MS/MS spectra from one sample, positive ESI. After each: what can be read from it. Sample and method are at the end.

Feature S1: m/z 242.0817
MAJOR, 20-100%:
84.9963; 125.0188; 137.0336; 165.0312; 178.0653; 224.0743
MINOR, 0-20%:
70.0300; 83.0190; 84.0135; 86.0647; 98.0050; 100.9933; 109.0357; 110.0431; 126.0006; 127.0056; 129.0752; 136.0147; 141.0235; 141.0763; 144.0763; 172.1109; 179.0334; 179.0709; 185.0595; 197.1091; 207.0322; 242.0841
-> Losses from the precursor: CH2O2 + H2O to 178.0653. By mass alone: 141.0763 C5H9N4O+. No confident formula. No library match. Eluted at 0.7 min.

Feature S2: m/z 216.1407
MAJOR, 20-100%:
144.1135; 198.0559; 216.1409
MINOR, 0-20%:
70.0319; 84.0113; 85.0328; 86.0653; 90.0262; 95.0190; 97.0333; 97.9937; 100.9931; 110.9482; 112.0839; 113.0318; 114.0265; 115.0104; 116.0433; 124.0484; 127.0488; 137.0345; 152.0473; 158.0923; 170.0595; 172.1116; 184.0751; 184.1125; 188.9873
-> No confident formula. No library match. Eluted at 0.7 min.

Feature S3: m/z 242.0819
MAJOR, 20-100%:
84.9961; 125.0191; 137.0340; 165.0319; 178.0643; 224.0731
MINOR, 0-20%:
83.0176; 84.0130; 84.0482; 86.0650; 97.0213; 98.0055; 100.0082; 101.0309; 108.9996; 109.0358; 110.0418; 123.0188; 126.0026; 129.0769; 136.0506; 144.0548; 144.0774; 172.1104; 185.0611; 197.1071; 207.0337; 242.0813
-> Losses from the precursor: CH2O2 + H2O to 178.0643. No confident formula. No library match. Eluted at 0.7 min.

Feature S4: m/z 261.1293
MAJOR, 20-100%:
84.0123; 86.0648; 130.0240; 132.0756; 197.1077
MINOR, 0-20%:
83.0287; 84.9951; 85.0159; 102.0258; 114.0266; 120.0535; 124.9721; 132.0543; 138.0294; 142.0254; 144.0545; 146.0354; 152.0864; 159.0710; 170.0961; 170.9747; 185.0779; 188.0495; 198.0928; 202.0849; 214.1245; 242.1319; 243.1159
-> No confident formula. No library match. Eluted at 0.7 min.

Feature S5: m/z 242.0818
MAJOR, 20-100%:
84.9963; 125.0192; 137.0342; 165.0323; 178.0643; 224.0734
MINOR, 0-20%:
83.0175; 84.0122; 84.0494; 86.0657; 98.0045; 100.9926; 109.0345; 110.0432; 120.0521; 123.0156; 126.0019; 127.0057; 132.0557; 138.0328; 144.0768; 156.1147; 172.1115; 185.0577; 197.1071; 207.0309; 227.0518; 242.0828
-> Losses from the precursor: CH2O2 + H2O to 178.0643. No confident formula. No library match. Eluted at 0.7 min.

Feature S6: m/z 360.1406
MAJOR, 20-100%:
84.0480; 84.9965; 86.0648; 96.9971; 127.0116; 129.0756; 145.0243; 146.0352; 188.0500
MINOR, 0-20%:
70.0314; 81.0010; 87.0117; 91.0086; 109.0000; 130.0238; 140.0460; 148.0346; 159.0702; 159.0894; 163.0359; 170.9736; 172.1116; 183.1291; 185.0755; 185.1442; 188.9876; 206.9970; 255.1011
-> By mass alone: 172.1116 C12H14N+. No confident formula. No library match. Eluted at 0.7 min.

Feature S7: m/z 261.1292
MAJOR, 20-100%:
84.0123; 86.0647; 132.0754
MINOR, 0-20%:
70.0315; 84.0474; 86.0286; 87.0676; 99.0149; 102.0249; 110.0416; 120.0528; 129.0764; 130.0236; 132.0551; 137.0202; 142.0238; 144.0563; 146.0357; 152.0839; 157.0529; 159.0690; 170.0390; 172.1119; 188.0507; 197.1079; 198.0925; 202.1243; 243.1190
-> No confident formula. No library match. Eluted at 0.8 min.

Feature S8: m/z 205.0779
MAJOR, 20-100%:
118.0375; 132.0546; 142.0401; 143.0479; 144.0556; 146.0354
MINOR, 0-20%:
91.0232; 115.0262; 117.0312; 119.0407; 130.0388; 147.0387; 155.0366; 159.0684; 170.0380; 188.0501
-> Losses from the precursor: NH3 to 188.0501. No confident formula. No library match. Eluted at 0.8 min.

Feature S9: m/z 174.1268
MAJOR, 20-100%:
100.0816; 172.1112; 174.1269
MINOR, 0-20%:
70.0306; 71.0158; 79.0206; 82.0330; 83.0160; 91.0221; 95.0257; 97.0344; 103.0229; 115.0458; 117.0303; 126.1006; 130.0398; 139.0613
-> The ion is C12H16N+. Eluted at 0.9 min.

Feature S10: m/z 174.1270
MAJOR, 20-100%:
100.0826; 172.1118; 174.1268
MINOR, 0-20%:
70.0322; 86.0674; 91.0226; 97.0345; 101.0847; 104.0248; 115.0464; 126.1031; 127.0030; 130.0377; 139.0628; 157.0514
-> The ion is C12H16N+. Eluted at 0.9 min.

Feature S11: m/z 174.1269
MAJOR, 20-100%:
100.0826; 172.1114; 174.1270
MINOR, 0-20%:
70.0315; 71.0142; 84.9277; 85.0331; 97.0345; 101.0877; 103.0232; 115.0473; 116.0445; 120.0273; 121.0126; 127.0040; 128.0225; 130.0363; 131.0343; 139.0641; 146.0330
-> The ion is C12H16N+. Eluted at 1.0 min.

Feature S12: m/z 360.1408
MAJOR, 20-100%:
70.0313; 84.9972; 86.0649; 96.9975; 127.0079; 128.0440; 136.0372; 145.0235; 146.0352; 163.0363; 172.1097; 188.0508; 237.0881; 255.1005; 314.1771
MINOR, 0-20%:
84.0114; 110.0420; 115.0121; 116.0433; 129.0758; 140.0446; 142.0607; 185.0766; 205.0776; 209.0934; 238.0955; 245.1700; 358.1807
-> By mass alone: 142.0607 C5H8N3O2+, 140.0446 C5H6N3O2+. No confident formula. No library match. Eluted at 1.0 min.

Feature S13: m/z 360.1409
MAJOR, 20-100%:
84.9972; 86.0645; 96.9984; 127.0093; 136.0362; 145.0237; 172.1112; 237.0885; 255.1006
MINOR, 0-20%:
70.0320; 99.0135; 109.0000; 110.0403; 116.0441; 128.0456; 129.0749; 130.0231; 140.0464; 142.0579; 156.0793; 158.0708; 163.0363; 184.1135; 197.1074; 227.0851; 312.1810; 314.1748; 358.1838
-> By mass alone: 172.1112 C12H14N+, 158.0708 C9H8N3+. No confident formula. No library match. Eluted at 1.1 min.

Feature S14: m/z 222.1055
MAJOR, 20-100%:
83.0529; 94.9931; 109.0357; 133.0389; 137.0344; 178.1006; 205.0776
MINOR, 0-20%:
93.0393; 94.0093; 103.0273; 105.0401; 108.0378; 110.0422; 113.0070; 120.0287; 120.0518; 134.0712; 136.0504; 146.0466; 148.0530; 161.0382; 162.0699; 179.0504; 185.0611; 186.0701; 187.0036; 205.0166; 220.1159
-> Losses from the precursor: NH3 to 205.0776. By mass alone: 134.0712 C7H8N3+. No confident formula. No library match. Eluted at 1.2 min.

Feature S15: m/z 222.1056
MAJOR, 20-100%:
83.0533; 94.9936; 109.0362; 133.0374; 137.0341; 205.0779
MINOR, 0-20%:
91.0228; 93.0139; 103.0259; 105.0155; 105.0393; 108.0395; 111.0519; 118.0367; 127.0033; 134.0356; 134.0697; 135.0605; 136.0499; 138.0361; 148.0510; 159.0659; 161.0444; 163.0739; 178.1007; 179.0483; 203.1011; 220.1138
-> Losses from the precursor: NH3 to 205.0779. No confident formula. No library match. Eluted at 1.2 min.

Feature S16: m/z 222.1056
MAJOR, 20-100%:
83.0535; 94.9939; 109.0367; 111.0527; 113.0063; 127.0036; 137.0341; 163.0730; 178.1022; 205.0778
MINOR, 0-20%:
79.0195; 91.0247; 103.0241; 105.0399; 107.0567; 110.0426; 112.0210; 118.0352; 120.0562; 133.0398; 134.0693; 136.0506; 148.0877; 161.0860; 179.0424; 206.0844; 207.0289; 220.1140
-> Losses from the precursor: NH3 to 205.0778. No confident formula. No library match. Eluted at 1.3 min.

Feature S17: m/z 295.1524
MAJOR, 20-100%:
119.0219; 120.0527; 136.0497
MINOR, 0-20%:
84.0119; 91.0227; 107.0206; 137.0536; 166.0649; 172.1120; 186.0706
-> By mass alone: 172.1120 C12H14N+, 136.0497 C6H6N3O+. No confident formula. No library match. Eluted at 1.3 min.

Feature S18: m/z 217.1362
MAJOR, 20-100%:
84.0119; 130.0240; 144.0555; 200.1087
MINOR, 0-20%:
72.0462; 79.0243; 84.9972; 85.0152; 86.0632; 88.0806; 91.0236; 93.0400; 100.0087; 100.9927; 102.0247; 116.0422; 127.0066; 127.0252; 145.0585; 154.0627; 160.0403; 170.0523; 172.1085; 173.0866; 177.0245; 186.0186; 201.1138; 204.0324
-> Losses from the precursor: NH3 to 200.1087. No confident formula. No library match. Eluted at 1.3 min.

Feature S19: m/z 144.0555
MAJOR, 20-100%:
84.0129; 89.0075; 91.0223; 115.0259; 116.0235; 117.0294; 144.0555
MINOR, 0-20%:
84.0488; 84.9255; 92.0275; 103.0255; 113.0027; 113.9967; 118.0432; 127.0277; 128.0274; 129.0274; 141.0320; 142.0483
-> Losses from the precursor: NH3 to 127.0277, C2H4 to 116.0235. No confident formula. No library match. Eluted at 1.4 min.

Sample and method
Organism: Clitocybe sclerotoidea
Acquired on: impact HD
This injection: material: mushroom fruiting body tissue; extract: methanol; setting: wild collected, mushroom festival, rural
Data set: Mount Pisgah Mushrooms 2019 Samples
